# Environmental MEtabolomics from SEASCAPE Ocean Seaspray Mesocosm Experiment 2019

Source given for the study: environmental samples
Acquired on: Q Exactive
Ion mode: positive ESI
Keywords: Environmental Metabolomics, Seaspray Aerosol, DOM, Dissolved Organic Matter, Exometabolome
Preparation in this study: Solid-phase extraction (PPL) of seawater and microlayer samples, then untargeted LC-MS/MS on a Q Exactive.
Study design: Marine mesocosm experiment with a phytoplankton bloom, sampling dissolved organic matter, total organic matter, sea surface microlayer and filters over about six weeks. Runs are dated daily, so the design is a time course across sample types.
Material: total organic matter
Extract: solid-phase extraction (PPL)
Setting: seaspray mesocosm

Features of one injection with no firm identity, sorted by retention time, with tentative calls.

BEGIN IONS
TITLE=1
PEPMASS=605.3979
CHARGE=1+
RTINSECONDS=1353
93.0698 8 C7H9+
105.0702 17 C8H9+
107.0859 18 C8H11+
119.0856 26 C9H11+
121.1011 25 C9H13+
123.1170 10 C9H15+
133.1010 100 C10H13+
135.1174 12 C10H15+
143.0857 15 C11H11+
145.1017 19 C11H13+
147.0805 11 C10H11O+
157.1011 32 C12H13+
159.1176 15 C12H15+
161.0966 16 C11H13O+
169.1018 17 C13H13+
171.1172 23 C13H15+
173.1326 16 C13H17+
183.1178 10
185.1332 12 C14H17+
189.1280 8 C13H17O+
197.1334 12 C15H17+
199.1492 11
203.1436 16 C14H19O+
207.1185 18
209.1336 20
221.1336 13
223.1494 12
231.1157 10
233.1338 15
235.1483 9 C18H19+
247.1498 10
249.1642 8 C19H21+
261.1659 11
263.1819 12
362.2716 11
545.2728 12
END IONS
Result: Tentative composition C42H53O3+.

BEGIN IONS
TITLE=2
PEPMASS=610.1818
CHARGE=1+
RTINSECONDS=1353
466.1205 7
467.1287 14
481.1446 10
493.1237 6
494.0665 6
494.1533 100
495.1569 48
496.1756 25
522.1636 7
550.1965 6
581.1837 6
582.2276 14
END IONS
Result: Likely siloxane background ion. A better scan would help confirm this.

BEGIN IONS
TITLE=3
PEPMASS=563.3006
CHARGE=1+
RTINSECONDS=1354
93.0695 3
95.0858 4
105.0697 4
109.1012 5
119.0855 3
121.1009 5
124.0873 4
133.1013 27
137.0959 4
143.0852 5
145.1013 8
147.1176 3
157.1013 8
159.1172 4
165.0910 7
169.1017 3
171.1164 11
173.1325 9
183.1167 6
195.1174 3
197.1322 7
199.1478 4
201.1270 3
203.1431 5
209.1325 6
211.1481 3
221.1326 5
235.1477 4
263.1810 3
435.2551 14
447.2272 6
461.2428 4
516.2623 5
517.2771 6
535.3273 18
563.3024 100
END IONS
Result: Low-mass fragments fit 173.1325 C13H17+, 171.1164 C13H15+, 165.0910 C10H13O2+, 159.1172 C12H15+, 157.1013 C12H13+, 145.1013 C11H13+, 143.0852 C11H11+, 137.0959 C9H13O+, 133.1013 C10H13+, 124.0873 C6H10N3+, 121.1009 C9H13+, 119.0855 C9H11+, 109.1012 C8H13+, 105.0697 C8H9+, 95.0858 C7H11+, 93.0695 C7H9+.

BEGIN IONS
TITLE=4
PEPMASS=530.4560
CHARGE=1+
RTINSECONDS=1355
67.0540 26 C5H7+
69.0695 9 C5H9+
79.0540 15 C6H7+
80.0491 5 C5H6N+
81.0696 44 C6H9+
82.0648 11 C5H8N+
83.0853 13 C6H11+
91.0539 12 C7H7+
93.0696 10 C7H9+
95.0489 5 C6H7O+
95.0853 39 C7H11+
97.1011 10 C7H13+
105.0695 13 C8H9+
107.0855 10 C8H11+
109.1010 36 C8H13+
117.0696 18 C9H9+
119.0857 16 C9H11+
121.0886 6
121.1010 13 C9H13+
123.1166 20 C9H15+
131.0853 14 C10H11+
133.1004 11 C10H13+
135.1164 6 C10H15+
145.1016 13 C11H13+
147.1167 6 C11H15+
159.1171 17 C12H15+
215.1792 8 C16H23+
217.1947 8 C16H25+
235.2064 8 C16H27O+
243.2107 20 C18H27+
252.2322 48 C16H30NO+
258.2201 8
260.2370 100 C18H30N+
278.2473 18 C18H32NO+
466.4499 6
482.4478 5
END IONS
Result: Ion C34H60NO3+, likely [M+H]+ of C34H59NO3; structure open. Likely class: Fatty Acyls.

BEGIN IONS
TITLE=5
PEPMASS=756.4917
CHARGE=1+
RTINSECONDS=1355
57.0697 6 C4H9+
69.0697 4 C5H9+
71.0853 8 C5H11+
81.0698 6 C6H9+
85.1011 7 C6H13+
95.0854 12 C7H11+
109.1011 9 C8H13+
123.1170 6 C9H15+
191.0009 5 C6H7O5S+
211.2056 16 C14H27O+
229.2165 8 C14H29O2+
285.2424 100 C17H33O3+
495.4547 11 C35H59O+
END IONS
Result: Likely the lipid SQDG 28:0 (C37H70O12S, [M+NH4]+).

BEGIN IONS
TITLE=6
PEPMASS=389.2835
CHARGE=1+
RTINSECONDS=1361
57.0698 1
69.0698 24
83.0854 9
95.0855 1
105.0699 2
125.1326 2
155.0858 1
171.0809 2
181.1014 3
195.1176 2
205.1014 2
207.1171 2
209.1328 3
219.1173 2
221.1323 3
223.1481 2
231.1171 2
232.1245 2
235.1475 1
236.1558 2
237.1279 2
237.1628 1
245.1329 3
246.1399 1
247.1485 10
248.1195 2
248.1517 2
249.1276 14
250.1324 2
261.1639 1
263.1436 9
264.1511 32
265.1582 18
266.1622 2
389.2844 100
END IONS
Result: Ranked ion formulas (unconfirmed): C28H37O+, score 0.89. Under C28H37O+: fragment formulas: 265.1582 C19H21O+, 263.1436 C19H19O+, 261.1639 C20H21+, 249.1276 C18H17O+, 247.1485 C19H19+, 245.1329 C19H17+, 237.1628 C18H21+, 237.1279 C17H17O+, 235.1475 C18H19+, 231.1171 C18H15+, 223.1481 C17H19+, 221.1323 C17H17+, 219.1173 C17H15+, 209.1328 C16H17+, 207.1171 C16H15+, 205.1014 C16H13+, 195.1176 C15H15+, 181.1014 C14H13+, 171.0809 C12H11O+, 155.0858 C12H11+, 125.1326 C9H17+, 105.0699 C8H9+, 95.0855 C7H11+, 83.0854 C6H11+, 69.0698 C5H9+, 57.0698 C4H9+.

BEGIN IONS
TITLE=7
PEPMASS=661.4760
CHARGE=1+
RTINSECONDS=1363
110.0215 5 C3H5NNaO2+
128.0318 49 C3H7NNaO3+
334.2353 43 C18H33NNaO3+
335.2424 5 C17H35O6+
348.2569 5
359.2677 7 C20H36N2NaO2+
403.2568 18 C21H36N2NaO4+
421.2201 6 C21H34NaO7+
421.2673 100 C21H38N2NaO5+
422.2704 18
435.2831 13 C22H40N2NaO5+
528.4438 8
556.4517 4
574.3737 8
574.4648 71
575.4675 22
599.5007 5
643.4936 8
END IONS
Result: Tentatively CC(C)CCCCCCCC=CCCC(=O)OC(CCCCCCCCCCC(C)C)CC(=O)NCC(=O)NC(CO)C(=O)O or a related isomer (C36H66N2O7, [M+Na]+).
Chance of each structure for C36H66N2O7 [M+Na]+: CC(C)CCCCCCCC=CCCC(=O)OC(CCCCCCCCCCC(C)C)CC(=O)NCC(=O)NC(CO)C(=O)O 0.52 | CCCCCC=CCCCCCCCC(=O)OC(CCCCCCCC)CCCCCCC(=O)NCC(=O)NC(CO)C(=O)O 0.09 | something else 0.39

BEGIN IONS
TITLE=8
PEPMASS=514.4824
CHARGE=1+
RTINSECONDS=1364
60.0442 13 C2H6NO+
67.0540 7 C5H7+
69.0697 7 C5H9+
81.0697 15 C6H9+
83.0854 11 C6H11+
95.0854 20 C7H11+
97.1010 10 C7H13+
109.1010 15 C8H13+
111.1166 4 C8H15+
123.1167 7 C9H15+
226.2530 14 C15H32N+
238.2531 95 C16H32N+
239.2566 11
240.2681 8 C16H34N+
244.2276 8 C14H30NO2+
252.2687 48 C17H34N+
253.2728 5
256.2636 100 C16H34NO+
257.2673 10
258.2424 14 C15H32NO2+
270.2793 47 C17H36NO+
271.2824 6
478.4609 13 C31H60NO2+ (loss of 2 H2O)
496.4727 37 C31H62NO3+ (loss of H2O)
497.4756 10
END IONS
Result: Tentatively the lipid Cer 31:0;O3 (C31H63NO4, [M+H]+).

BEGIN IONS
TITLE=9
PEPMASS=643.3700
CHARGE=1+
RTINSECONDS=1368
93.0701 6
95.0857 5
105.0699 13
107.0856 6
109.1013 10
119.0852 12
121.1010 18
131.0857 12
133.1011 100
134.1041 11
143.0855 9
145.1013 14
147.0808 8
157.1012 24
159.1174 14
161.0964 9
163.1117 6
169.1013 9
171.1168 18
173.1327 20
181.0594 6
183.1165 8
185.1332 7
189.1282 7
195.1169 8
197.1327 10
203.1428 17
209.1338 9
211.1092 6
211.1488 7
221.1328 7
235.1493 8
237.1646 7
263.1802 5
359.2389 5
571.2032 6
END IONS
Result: Low-mass fragments fit 173.1327 C13H17+, 171.1168 C13H15+, 169.1013 C13H13+, 163.1117 C11H15O+, 157.1012 C12H13+, 145.1013 C11H13+, 143.0855 C11H11+, 133.1011 C10H13+, 131.0857 C10H11+, 121.1010 C9H13+, 119.0852 C9H11+, 109.1013 C8H13+, 107.0856 C8H11+, 105.0699 C8H9+, 95.0857 C7H11+, 93.0701 C7H9+.

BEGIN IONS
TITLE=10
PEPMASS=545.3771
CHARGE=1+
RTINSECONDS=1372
95.0852 4 C7H11+
105.0695 4 C8H9+
119.0854 6 C9H11+
121.1010 6 C9H13+
133.1011 100 C10H13+
134.1042 5
145.1010 7 C11H13+
157.1011 6 C12H13+
159.1167 4 C12H15+
173.1322 6 C13H17+
185.1324 5 C14H17+
197.1320 5 C15H17+
209.1318 5 C16H17+
211.1480 4 C16H19+
329.2256 5 C25H29+
330.2337 4
355.2414 8 C27H31+ (loss of C13H18O)
412.2747 4
545.3765 18 precursor
END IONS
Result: Ion C40H49O+, likely [M+H]+ of C40H48O; structure open. Likely class: Prenol lipids.

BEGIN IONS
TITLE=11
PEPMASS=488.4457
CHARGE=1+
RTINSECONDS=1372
94.0662 6
250.2529 9 C17H32N+
262.2528 100 C18H32N+
263.2563 18
280.2634 14 C18H34NO+
END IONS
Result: Likely the lipid Cer 32:3;O2 (C32H59NO3, [M+H-H2O]+).

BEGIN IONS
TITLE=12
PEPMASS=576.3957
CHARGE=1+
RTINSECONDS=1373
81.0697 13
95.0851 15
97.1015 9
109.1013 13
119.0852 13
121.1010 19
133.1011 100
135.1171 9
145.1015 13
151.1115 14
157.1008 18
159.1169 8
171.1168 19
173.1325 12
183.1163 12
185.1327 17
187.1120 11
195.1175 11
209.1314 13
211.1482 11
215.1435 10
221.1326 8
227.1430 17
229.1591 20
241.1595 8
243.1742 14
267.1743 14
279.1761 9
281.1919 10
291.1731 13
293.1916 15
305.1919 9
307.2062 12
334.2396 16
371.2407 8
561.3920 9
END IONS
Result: Low-mass fragments fit 173.1325 C13H17+, 171.1168 C13H15+, 159.1169 C12H15+, 157.1008 C12H13+, 151.1115 C10H15O+, 145.1015 C11H13+, 135.1171 C10H15+, 133.1011 C10H13+, 121.1010 C9H13+, 119.0852 C9H11+, 109.1013 C8H13+, 97.1015 C7H13+, 95.0851 C7H11+, 81.0697 C6H9+.

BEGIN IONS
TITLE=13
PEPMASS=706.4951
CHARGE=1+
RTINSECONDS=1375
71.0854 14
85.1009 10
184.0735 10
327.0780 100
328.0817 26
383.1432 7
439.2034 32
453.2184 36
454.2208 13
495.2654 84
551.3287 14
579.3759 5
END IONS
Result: Low-mass fragments fit 85.1009 C6H13+, 71.0854 C5H11+.

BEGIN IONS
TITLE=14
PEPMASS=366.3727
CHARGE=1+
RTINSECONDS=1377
55.0537 13 C4H7+
57.0696 25 C4H9+
69.0696 57 C5H9+
71.0852 37 C5H11+
81.0695 45 C6H9+
83.0852 84 C6H11+
85.1008 26 C6H13+
93.0694 17 C7H9+
95.0852 55 C7H11+
97.0646 23 C6H9O+
97.1009 100 C7H13+
100.0754 40 C5H10NO+
107.0852 27 C8H11+
109.1009 48 C8H13+
111.0801 31 C7H11O+
111.1165 50 C8H15+
114.0912 47 C6H12NO+
121.1010 54 C9H13+
123.1169 28 C9H15+
125.0960 26 C8H13O+
125.1322 18 C9H17+
128.1066 33 C7H14NO+
135.1166 68 C10H15+
139.1114 25 C9H15O+
142.1223 24 C8H16NO+
149.1323 49 C11H17+
153.1273 17 C10H17O+
156.1384 15 C9H18NO+
163.1479 30 C12H19+
170.1540 13 C10H20NO+ (loss of C14H28)
177.1641 19 C13H21+ (loss of C11H27NO)
191.1795 14 C14H23+ (loss of C10H25NO)
205.1946 14
331.3356 41 C24H43+ (loss of H2O + NH3)
349.3462 27 C24H45O+ (loss of NH3)
366.3727 36 precursor
END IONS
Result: Tentatively the lipid FA 24:1 amide (C24H47NO, [M+H]+).

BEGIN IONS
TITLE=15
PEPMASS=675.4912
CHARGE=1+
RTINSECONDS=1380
110.0211 5 C3H5NNaO2+
128.0317 46 C3H7NNaO3+
348.2508 41 C19H35NNaO3+
349.2539 7
373.2819 7 C21H38N2NaO2+
417.2722 19 C22H38N2NaO4+
418.2747 5
435.2828 100 C22H40N2NaO5+
436.2859 24
542.4534 5 C33H61NNaO3+ (loss of C4H7NO4)
588.4594 54 C34H63NNaO5+ (loss of C3H5NO2)
589.4631 21
590.4675 4
657.4815 7 C37H66N2NaO6+ (loss of H2O)
675.4915 31 precursor
END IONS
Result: Tentatively CC(C)CCCCCCCC=CCCC(=O)OC(CCCCCCCCCCCC(C)C)CC(=O)NCC(=O)NC(CO)C(=O)O or a related isomer (C37H68N2O7, [M+Na]+). Likely class: Carboxylic acids and derivatives.
Chance of each structure for C37H68N2O7 [M+Na]+: CC(C)CCCCCCCC=CCCC(=O)OC(CCCCCCCCCCCC(C)C)CC(=O)NCC(=O)NC(CO)C(=O)O 0.41 | CCCCCC=CCCCCCCCC(=O)OC(CCCCCCCC)CCCCCCCC(=O)NCC(=O)NC(CO)C(=O)O 0.10 | CCCCCC=CCCCCCCCC(=O)OC(CCCCCCC)CCCCCCCCC(=O)NCC(=O)NC(CO)C(=O)O (in silico) 0.04 | something else 0.45

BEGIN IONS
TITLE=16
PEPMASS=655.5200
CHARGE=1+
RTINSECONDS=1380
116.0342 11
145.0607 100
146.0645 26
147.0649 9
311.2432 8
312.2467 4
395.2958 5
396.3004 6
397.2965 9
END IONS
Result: Low-mass fragments fit 145.0607 C5H9N2O3+, 116.0342 C4H6NO3+.
